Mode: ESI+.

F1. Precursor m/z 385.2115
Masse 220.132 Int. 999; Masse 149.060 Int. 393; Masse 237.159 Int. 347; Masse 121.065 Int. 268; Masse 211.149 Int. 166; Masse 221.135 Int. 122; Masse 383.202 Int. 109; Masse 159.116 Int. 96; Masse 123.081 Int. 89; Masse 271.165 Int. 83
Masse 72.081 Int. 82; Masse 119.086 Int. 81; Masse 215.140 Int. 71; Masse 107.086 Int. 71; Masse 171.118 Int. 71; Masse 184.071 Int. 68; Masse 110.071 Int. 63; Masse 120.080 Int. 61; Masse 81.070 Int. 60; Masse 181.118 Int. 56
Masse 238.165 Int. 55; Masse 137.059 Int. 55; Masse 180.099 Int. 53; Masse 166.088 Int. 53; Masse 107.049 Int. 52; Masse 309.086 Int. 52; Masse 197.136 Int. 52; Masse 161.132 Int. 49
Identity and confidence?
Composition C22H29N2O4+; not identified further. This scan alone may not settle the call. RT = 4.0 min.
Annotated peaks: m/z 271.165 C13H23N2O4+ | m/z 237.159 C13H21N2O2+ | m/z 220.132 C13H18NO2+ | m/z 215.140 C10H19N2O3+ | m/z 211.149 C16H19+ | m/z 181.118 C6H17N2O4+ | m/z 171.118 C13H15+ | m/z 161.132 C12H17+ | m/z 159.116 C12H15+ | m/z 149.060 C9H9O2+ | m/z 137.059 C8H9O2+ | m/z 123.081 C8H11O+ | m/z 121.065 C8H9O+ | m/z 120.080 C8H10N+ | m/z 119.086 C9H11+ | m/z 107.086 C8H11+ | m/z 107.049 C7H7O+ | m/z 81.070 C6H9+ | m/z 72.081 C4H10N+

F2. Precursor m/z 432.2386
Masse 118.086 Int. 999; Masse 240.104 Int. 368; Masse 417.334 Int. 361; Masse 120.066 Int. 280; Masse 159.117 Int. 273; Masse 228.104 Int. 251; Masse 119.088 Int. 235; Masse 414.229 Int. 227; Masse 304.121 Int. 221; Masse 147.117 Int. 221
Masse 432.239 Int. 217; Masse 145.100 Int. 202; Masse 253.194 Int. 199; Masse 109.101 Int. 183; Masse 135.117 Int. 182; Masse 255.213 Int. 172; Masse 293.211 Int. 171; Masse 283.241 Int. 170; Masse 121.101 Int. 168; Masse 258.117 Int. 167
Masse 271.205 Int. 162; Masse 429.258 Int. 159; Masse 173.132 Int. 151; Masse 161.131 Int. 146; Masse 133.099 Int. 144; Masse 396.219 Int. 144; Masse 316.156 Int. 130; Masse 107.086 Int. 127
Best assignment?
Ion formula probably C21H38NO6S+. This scan alone may not settle the call. RT = 4.4 min.
Annotated peaks: m/z 432.239 C21H38NO6S+ precursor | m/z 414.229 C21H36NO5S+ (H2O lost) | m/z 396.219 C21H34NO4S+ (2 H2O lost) | m/z 316.156 C15H26NO4S+ | m/z 304.121 C13H22NO5S+ | m/z 283.241 C18H35S+ | m/z 258.117 C12H20NO3S+ | m/z 253.194 C19H25+ | m/z 240.104 C12H18NO2S+ | m/z 228.104 C11H18NO2S+ | m/z 173.132 C13H17+ | m/z 161.131 C12H17+ | m/z 159.117 C12H15+ | m/z 147.117 C11H15+ | m/z 145.100 C11H13+ | m/z 135.117 C10H15+ | m/z 133.099 C10H13+ | m/z 121.101 C9H13+ | m/z 120.066 C4H10NO3+ | m/z 118.086 C5H12NO2+ | m/z 109.101 C8H13+ | m/z 107.086 C8H11+

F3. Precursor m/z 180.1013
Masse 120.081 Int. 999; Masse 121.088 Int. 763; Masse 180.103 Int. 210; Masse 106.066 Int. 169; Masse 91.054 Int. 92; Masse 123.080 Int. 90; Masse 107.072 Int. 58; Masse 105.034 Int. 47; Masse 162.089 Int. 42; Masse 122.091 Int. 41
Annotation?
Ion formula probably C10H14NO2+. Likely class: Pyridines and derivatives. This scan alone may not settle the call. RT = 4.4 min.
Annotated peaks: m/z 180.103 C10H14NO2+ precursor | m/z 162.089 C10H12NO+ (H2O lost) | m/z 123.080 C8H11O+ (C2H3NO lost) | m/z 120.081 C8H10N+ (C2H4O2 lost) | m/z 106.066 C7H8N+ (C3H6O2 lost) | m/z 105.034 C7H5O+ (C3H9NO lost) | m/z 91.054 C7H7+ (C3H7NO2 lost)

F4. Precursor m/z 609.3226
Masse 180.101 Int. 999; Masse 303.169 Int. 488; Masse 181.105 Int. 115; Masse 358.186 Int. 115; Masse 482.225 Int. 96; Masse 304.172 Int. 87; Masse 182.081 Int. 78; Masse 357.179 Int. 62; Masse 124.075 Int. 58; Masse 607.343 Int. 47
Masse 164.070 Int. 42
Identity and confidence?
Ion C33H45N4O7+, likely [M+H]+ of C33H44N4O7; structure open. Likely class: Tetrapyrroles and derivatives. RT = 4.6 min.
Candidates for C33H44N4O7 [M+H]+, with the chance of each: CCC1=C(C)C(Cc2[nH]c(Cc3[nH]c(CC4NC(=O)C(C)=C4CCO)c(C)c3CCC(=O)O)c(CCC(=O)O)c2C)NC1=O, p=30% | CC=C1C(=O)NC(Cc2[nH]c(Cc3[nH]c(=CC4NC(=O)C(C)C4CC)c(=CO)c3CCC(=O)O)c(CCC(=O)O)c2C)C1C, p=4% | CCC1C(=O)NC(Cc2[nH]c(Cc3[nH]c(C=C4NC(=O)C(C)C4CC)c(C)c3CCC(=O)O)c(CCC(=O)O)c2C)C1=CO, p=4% | none of these, p=62%
Annotated peaks: m/z 482.225 C26H32N3O6+ | m/z 358.186 C17H28NO7+ | m/z 182.081 C9H12NO3+ | m/z 180.101 C10H14NO2+ | m/z 164.070 C9H10NO2+ | m/z 124.075 C7H10NO+

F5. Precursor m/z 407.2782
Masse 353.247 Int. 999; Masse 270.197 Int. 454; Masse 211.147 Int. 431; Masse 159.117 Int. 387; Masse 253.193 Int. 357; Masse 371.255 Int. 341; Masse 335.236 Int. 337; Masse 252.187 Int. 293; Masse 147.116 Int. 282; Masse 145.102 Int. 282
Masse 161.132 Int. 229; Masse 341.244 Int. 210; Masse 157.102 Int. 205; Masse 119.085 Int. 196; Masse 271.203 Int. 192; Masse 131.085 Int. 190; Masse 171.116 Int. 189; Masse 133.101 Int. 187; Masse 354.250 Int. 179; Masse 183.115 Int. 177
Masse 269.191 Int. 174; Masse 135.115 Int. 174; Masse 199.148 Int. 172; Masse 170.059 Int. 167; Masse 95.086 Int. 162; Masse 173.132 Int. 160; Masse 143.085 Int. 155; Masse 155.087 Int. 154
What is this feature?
Composition C24H39O5+; not identified further. Likely class: Steroids and steroid derivatives. This scan alone may not settle the call. RT = 4.0 min.
Annotated peaks: m/z 371.255 C24H35O3+ (2 H2O lost) | m/z 353.247 C24H33O2+ (3 H2O lost) | m/z 341.244 C23H33O2+ (CH6O3 lost) | m/z 335.236 C24H31O+ (H8O4 lost) | m/z 211.147 C16H19+ | m/z 199.148 C15H19+ | m/z 183.115 C14H15+ | m/z 173.132 C13H17+ | m/z 171.116 C13H15+ | m/z 161.132 C12H17+ | m/z 159.117 C12H15+ | m/z 157.102 C12H13+ | m/z 155.087 C12H11+ | m/z 147.116 C11H15+ | m/z 145.102 C11H13+ | m/z 143.085 C11H11+ | m/z 135.115 C10H15+ | m/z 133.101 C10H13+ | m/z 131.085 C10H11+ | m/z 119.085 C9H11+ | m/z 95.086 C7H11+

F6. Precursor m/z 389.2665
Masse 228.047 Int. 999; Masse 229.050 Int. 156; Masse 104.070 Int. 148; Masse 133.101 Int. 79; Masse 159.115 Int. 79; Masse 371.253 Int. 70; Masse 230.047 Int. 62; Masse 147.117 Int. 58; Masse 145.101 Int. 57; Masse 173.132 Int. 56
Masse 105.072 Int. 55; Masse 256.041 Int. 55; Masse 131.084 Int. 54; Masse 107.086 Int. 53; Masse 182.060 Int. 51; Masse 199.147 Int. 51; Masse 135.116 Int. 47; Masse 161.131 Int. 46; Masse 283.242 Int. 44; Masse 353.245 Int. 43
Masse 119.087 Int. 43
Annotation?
Composition C24H37O4+; not identified further. This scan alone may not settle the call. Much of the strong signal is not assigned to this ion. RT = 4.3 min

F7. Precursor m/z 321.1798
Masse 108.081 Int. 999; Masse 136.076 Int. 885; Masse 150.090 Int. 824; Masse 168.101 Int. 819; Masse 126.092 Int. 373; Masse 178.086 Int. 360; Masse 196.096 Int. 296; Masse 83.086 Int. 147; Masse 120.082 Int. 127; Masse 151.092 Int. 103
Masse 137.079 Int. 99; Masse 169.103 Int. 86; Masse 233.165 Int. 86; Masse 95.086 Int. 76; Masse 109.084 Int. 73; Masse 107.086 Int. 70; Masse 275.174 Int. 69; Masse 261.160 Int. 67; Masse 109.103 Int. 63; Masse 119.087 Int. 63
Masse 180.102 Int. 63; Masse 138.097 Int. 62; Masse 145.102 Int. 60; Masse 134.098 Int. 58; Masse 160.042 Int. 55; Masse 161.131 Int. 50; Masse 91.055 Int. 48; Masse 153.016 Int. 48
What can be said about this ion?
Ion C17H25N2O4+, likely [M+H]+ of C17H24N2O4; structure open. RT = 4.1 min.
Annotated peaks: m/z 275.174 C16H23N2O2+ (CH2O2 lost) | m/z 261.160 C15H21N2O2+ (C2H4O2 lost) | m/z 233.165 C14H21N2O+ (C3H4O3 lost) | m/z 196.096 C10H14NO3+ | m/z 180.102 C10H14NO2+ | m/z 178.086 C10H12NO2+ | m/z 168.101 C9H14NO2+ | m/z 161.131 C12H17+ | m/z 153.016 C7H5O4+ | m/z 150.090 C9H12NO+ | m/z 145.102 C11H13+ | m/z 136.076 C8H10NO+ | m/z 134.098 C9H12N+ | m/z 126.092 C7H12NO+ | m/z 108.081 C7H10N+ | m/z 107.086 C8H11+ | m/z 95.086 C7H11+ | m/z 91.055 C7H7+ | m/z 83.086 C6H11+

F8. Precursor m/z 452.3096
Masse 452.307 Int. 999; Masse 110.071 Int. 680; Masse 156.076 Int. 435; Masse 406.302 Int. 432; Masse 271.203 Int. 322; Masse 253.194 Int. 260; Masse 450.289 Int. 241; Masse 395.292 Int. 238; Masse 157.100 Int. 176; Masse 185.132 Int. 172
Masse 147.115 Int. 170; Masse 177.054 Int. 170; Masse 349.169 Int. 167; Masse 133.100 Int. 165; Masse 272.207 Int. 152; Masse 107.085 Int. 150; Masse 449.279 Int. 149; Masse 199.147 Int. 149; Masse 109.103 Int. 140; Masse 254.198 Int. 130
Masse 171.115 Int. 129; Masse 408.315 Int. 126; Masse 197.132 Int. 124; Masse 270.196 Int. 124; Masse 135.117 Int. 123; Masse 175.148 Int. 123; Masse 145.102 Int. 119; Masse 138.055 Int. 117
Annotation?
Ion C24H42N3O5+, likely [M+H]+ of C24H41N3O5; structure open. This scan alone may not settle the call. RT = 4.6 min.
Candidates for C24H41N3O5 [M+H]+, with the chance of each: O=C(O)CCCCCCCCCCCCCCCCC(=O)NC(Cc1cnc[nH]1)C(=O)O (in silico), p=12% | none of these, p=88%
Annotated peaks: m/z 452.307 C24H42N3O5+ precursor | m/z 406.302 C23H40N3O3+ (CH2O2 lost) | m/z 395.292 C22H39N2O4+ (C2H3NO lost) | m/z 199.147 C15H19+ | m/z 197.132 C15H17+ | m/z 185.132 C14H17+ | m/z 177.054 C10H9O3+ | m/z 175.148 C13H19+ | m/z 171.115 C13H15+ | m/z 157.100 C12H13+ | m/z 156.076 C6H10N3O2+ | m/z 147.115 C11H15+ | m/z 145.102 C11H13+ | m/z 138.055 C7H8NO2+ | m/z 135.117 C10H15+ | m/z 133.100 C10H13+ | m/z 110.071 C5H8N3+ | m/z 107.085 C8H11+

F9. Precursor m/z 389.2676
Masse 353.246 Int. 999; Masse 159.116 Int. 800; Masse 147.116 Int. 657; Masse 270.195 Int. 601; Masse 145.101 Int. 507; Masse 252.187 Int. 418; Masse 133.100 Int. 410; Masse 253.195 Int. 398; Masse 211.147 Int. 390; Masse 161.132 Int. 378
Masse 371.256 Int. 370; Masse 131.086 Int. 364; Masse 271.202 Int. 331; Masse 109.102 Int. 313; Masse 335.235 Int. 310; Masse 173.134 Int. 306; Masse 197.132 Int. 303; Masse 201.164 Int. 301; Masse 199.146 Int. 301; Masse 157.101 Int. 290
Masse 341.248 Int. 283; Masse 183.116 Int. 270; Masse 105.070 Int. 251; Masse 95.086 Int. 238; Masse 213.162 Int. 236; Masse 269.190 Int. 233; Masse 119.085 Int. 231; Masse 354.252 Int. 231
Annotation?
Composition C24H37O4+; not identified further. Likely class: Steroids and steroid derivatives. This scan alone may not settle the call. RT = 4.0 min.
Annotated peaks: m/z 371.256 C24H35O3+ (H2O lost) | m/z 353.246 C24H33O2+ (2 H2O lost) | m/z 341.248 C23H33O2+ (CH4O2 lost) | m/z 335.235 C24H31O+ (3 H2O lost) | m/z 271.202 C19H27O+ | m/z 269.190 C19H25O+ | m/z 253.195 C19H25+ | m/z 213.162 C16H21+ | m/z 211.147 C16H19+ | m/z 201.164 C15H21+ | m/z 199.146 C15H19+ | m/z 197.132 C15H17+ | m/z 183.116 C14H15+ | m/z 161.132 C12H17+ | m/z 159.116 C12H15+ | m/z 157.101 C12H13+ | m/z 147.116 C11H15+ | m/z 145.101 C11H13+ | m/z 133.100 C10H13+ | m/z 131.086 C10H11+ | m/z 119.085 C9H11+ | m/z 109.102 C8H13+ | m/z 105.070 C8H9+ | m/z 95.086 C7H11+

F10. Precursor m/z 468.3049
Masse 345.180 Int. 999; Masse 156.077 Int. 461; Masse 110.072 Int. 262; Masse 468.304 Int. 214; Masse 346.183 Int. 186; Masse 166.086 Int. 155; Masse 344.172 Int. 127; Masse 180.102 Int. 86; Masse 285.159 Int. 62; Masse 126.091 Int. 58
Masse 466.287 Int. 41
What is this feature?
Ion formula probably C24H42N3O6+. This scan alone may not settle the call. Much of the strong signal is not assigned to this ion. RT = 4.1 min

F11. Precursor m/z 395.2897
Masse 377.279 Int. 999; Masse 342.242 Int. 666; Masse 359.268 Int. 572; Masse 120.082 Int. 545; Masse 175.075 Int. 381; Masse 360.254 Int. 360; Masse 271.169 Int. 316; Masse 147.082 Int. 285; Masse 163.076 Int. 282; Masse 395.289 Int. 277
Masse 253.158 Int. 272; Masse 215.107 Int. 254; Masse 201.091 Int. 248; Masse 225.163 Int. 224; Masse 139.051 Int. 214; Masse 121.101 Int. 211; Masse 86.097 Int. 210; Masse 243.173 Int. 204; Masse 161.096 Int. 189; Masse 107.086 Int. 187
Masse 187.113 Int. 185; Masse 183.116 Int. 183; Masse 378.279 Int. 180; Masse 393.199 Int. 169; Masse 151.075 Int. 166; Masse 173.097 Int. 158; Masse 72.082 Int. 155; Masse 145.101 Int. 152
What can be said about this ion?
Ion C22H39N2O4+, likely [M+H]+ of C22H38N2O4; structure open. RT = 3.8 min.
Candidates for C22H38N2O4 [M+H]+, with the chance of each: CCCCCC(O)C=CC1C(O)CC(=O)C1CC=CCC(=O)NCCCCN (in silico), p=10% | none of these, p=90%
Annotated peaks: m/z 395.289 C22H39N2O4+ precursor | m/z 377.279 C22H37N2O3+ (H2O lost) | m/z 360.254 C22H34NO3+ (H2O + NH3 lost) | m/z 359.268 C22H35N2O2+ (2 H2O lost) | m/z 342.242 C22H32NO2+ (2 H2O + NH3 lost) | m/z 215.107 C14H15O2+ | m/z 201.091 C13H13O2+ | m/z 187.113 C13H15O+ | m/z 183.116 C14H15+ | m/z 175.075 C11H11O2+ | m/z 173.097 C12H13O+ | m/z 163.076 C10H11O2+ | m/z 161.096 C11H13O+ | m/z 151.075 C9H11O2+ | m/z 147.082 C10H11O+ | m/z 145.101 C11H13+ | m/z 139.051 C6H7N2O2+ | m/z 121.101 C9H13+ | m/z 120.082 C8H10N+ | m/z 107.086 C8H11+ | m/z 86.097 C5H12N+ | m/z 72.082 C4H10N+

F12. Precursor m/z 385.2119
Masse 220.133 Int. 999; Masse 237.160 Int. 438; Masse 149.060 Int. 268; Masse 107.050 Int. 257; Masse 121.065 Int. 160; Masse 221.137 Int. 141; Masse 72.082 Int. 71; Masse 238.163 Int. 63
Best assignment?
Composition C22H29N2O4+; not identified further. This scan alone may not settle the call. RT = 3.8 min.
Annotated peaks: m/z 237.160 C13H21N2O2+ | m/z 220.133 C13H18NO2+ | m/z 149.060 C9H9O2+ | m/z 121.065 C8H9O+ | m/z 107.050 C7H7O+ | m/z 72.082 C4H10N+

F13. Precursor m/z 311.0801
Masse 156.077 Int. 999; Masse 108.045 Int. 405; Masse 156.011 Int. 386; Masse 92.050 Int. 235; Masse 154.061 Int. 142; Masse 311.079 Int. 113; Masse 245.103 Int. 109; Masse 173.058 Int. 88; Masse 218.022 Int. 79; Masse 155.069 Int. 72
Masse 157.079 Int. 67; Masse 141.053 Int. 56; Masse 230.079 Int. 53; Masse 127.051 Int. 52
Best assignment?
Likely Sulfadimethoxine, COc1cc(NS(=O)(=O)c2ccc(N)cc2)nc(OC)n1 (C12H14N4O4S, [M+H]+). Likely class: Benzene and substituted derivatives. RT = 4.0 min.
Candidates for C12H14N4O4S [M+H]+, with the chance of each: Sulfadimethoxine, COc1cc(NS(=O)(=O)c2ccc(N)cc2)nc(OC)n1, p=79% | sulphamoprine, COc1cc(OC)nc(NS(=O)(=O)c2ccc(N)cc2)n1, p=9% | Sulfadoxine, COc1ncnc(NS(=O)(=O)c2ccc(N)cc2)c1OC, p=5% | none of these, p=7%
Annotated peaks: m/z 311.079 C12H15N4O4S+ precursor | m/z 245.103 C12H13N4O2+ (H2O2S lost) | m/z 218.022 C6H8N3O4S+ from *S(=O)(=O)Nc1cc(OC)nc(OC)n1 | m/z 156.077 C6H10N3O2+ from *Nc1cc(OC)nc(OC)n1 | m/z 156.011 C6H6NO2S+ from *S(=O)(=O)c1ccc(N)cc1 | m/z 154.061 C6H8N3O2+ from *Nc1cc(OC)nc(OC)n1 | m/z 141.053 C7H9O3+ | m/z 127.051 C5H7N2O2+ | m/z 108.045 C6H6NO+ | m/z 92.050 C6H6N+ from *c1ccc(N)cc1

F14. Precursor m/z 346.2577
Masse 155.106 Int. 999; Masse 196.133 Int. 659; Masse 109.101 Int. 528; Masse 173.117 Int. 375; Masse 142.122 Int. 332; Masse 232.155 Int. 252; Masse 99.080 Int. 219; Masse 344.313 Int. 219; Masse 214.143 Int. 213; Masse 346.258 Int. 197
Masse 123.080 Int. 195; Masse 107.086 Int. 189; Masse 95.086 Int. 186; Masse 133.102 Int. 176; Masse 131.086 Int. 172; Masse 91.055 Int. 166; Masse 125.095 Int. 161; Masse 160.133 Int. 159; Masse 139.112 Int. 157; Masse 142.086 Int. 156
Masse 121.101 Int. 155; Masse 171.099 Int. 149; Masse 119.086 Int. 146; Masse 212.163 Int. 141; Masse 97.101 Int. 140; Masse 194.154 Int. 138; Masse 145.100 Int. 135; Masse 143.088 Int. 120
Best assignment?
Ion C18H36NO5+, likely [M+H]+ of C18H35NO5; structure open. RT = 4.2 min.
Annotated peaks: m/z 346.258 C18H36NO5+ precursor | m/z 232.155 C11H22NO4+ | m/z 214.143 C11H20NO3+ | m/z 212.163 C12H22NO2+ | m/z 173.117 C9H17O3+ | m/z 171.099 C9H15O3+ | m/z 160.133 C8H18NO2+ | m/z 155.106 C9H15O2+ | m/z 145.100 C11H13+ | m/z 142.122 C8H16NO+ | m/z 142.086 C7H12NO2+ | m/z 139.112 C9H15O+ | m/z 133.102 C10H13+ | m/z 131.086 C10H11+ | m/z 125.095 C8H13O+ | m/z 123.080 C8H11O+ | m/z 121.101 C9H13+ | m/z 119.086 C9H11+ | m/z 109.101 C8H13+ | m/z 107.086 C8H11+ | m/z 99.080 C6H11O+ | m/z 97.101 C7H13+ | m/z 95.086 C7H11+ | m/z 91.055 C7H7+

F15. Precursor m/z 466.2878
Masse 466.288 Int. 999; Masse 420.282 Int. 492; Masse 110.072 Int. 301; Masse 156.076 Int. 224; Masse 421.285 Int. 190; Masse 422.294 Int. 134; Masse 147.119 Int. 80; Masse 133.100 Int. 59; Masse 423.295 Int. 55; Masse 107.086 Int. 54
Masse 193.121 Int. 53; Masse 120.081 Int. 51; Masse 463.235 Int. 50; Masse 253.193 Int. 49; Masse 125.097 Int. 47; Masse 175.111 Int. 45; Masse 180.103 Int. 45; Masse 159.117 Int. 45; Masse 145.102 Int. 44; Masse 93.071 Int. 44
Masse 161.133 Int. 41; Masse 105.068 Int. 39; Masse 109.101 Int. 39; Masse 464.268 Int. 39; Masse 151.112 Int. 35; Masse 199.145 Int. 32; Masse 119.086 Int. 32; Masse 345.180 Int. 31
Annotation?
Candidate ion formulas, none certain: C24H40N3O6+ 0.75. Top candidate: [M+H]+ of C24H39N3O6. If C24H40N3O6+: assigned ions: 420.282 C23H38N3O4+, 199.145 C10H19N2O2+, 193.121 C12H17O2+, 180.103 C10H14NO2+, 175.111 C12H15O+, 161.133 C12H17+, 159.117 C12H15+, 156.076 C6H10N3O2+, 151.112 C10H15O+, 145.102 C11H13+, 133.100 C10H13+, 125.097 C8H13O+, 120.081 C8H10N+, 119.086 C9H11+, 110.072 C5H8N3+, 109.101 C8H13+, 107.086 C8H11+, 105.068 C8H9+, 93.071 C7H9+. Losses from the precursor: CH2O2 to 420.282. RT = 4.3 min

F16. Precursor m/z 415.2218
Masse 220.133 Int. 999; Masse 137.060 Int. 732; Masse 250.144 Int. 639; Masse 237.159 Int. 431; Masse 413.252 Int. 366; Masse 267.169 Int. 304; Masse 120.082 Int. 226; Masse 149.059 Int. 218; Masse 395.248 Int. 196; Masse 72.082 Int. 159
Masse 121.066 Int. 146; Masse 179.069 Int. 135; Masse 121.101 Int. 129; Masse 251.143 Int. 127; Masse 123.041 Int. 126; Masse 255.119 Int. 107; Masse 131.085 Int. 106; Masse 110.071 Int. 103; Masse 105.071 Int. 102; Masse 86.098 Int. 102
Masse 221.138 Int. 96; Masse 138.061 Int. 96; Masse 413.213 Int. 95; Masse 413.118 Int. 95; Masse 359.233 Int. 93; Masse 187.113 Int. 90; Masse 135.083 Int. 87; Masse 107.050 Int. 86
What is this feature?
Ion C23H31N2O5+, likely [M+H]+ of C23H30N2O5; structure open. Likely class: Phenols. This scan alone may not settle the call. RT = 3.9 min.
Candidates for C23H30N2O5 [M+H]+, with the chance of each: COc1cc(CCC(=O)NCCCCNC(=O)CCc2ccc(O)cc2)ccc1O (in silico), p=17% | none of these, p=83%
Annotated peaks: m/z 359.233 C21H31N2O3+ (C2O2 lost) | m/z 267.169 C14H23N2O3+ | m/z 255.119 C13H19O5+ | m/z 251.143 C18H19O+ | m/z 250.144 C14H20NO3+ | m/z 237.159 C13H21N2O2+ | m/z 220.133 C13H18NO2+ | m/z 187.113 C13H15O+ | m/z 179.069 C10H11O3+ | m/z 149.059 C9H9O2+ | m/z 137.060 C8H9O2+ | m/z 131.085 C10H11+ | m/z 123.041 C2H7N2O4+ | m/z 121.101 C9H13+ | m/z 121.066 C8H9O+ | m/z 120.082 C8H10N+ | m/z 107.050 C7H7O+ | m/z 105.071 C8H9+ | m/z 72.082 C4H10N+

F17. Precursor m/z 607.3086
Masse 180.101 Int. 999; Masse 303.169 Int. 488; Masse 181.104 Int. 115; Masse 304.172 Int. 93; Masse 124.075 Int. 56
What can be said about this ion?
Ion C33H43N4O7+, likely [M+H]+ of C33H42N4O7; structure open. RT = 4.5 min.
Annotated peaks: m/z 180.101 C10H14NO2+ | m/z 124.075 C7H10NO+

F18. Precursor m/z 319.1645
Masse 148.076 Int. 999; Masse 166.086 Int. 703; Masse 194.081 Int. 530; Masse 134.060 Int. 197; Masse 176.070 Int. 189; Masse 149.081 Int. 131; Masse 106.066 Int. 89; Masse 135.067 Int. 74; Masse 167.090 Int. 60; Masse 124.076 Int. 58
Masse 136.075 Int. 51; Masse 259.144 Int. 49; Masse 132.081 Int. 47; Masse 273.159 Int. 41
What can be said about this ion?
Ion C17H23N2O4+, likely [M+H]+ of C17H22N2O4; structure open. RT = 3.9 min.
Annotated peaks: m/z 273.159 C16H21N2O2+ (CH2O2 lost) | m/z 259.144 C15H19N2O2+ (C2H4O2 lost) | m/z 194.081 C10H12NO3+ | m/z 176.070 C10H10NO2+ | m/z 166.086 C9H12NO2+ | m/z 148.076 C9H10NO+ | m/z 136.075 C8H10NO+ | m/z 134.060 C8H8NO+ | m/z 132.081 C9H10N+ | m/z 124.076 C7H10NO+ | m/z 106.066 C7H8N+

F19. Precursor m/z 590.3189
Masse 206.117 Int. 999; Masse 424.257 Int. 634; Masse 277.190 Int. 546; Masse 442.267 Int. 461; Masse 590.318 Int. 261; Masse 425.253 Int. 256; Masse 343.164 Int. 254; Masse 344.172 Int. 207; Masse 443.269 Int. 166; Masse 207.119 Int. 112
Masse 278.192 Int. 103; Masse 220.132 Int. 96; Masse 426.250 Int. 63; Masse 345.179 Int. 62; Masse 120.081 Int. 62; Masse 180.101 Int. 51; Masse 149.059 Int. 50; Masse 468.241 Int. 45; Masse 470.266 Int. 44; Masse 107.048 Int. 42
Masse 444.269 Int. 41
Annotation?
Ion formula probably C34H44N3O6+. RT = 4.4 min.
Candidates for C34H43N3O6 [M+H]+, with the chance of each: O=C(CCc1ccc(O)cc1)NCCCCN(CCCNC(=O)CCc1ccc(O)cc1)C(=O)CCc1ccc(O)cc1 (in silico), p=14% | none of these, p=86%
Annotated peaks: m/z 590.318 C34H44N3O6+ precursor | m/z 468.241 C27H34NO6+ | m/z 442.267 C25H36N3O4+ | m/z 424.257 C25H34N3O3+ | m/z 345.179 C19H25N2O4+ | m/z 343.164 C19H23N2O4+ | m/z 277.190 C16H25N2O2+ | m/z 220.132 C13H18NO2+ | m/z 206.117 C12H16NO2+ | m/z 180.101 C10H14NO2+ | m/z 149.059 C9H9O2+ | m/z 120.081 C8H10N+ | m/z 107.048 C7H7O+

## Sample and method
Sample origin: Mus musculus
Acquired on: maXis
Preparation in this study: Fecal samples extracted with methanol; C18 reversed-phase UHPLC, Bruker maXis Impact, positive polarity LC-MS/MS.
This injection: material: feces; method: C18 RP-UHPLC, positive mode, maXis Impact; extract: methanol
Title: SEED Mouse Fecal
Repository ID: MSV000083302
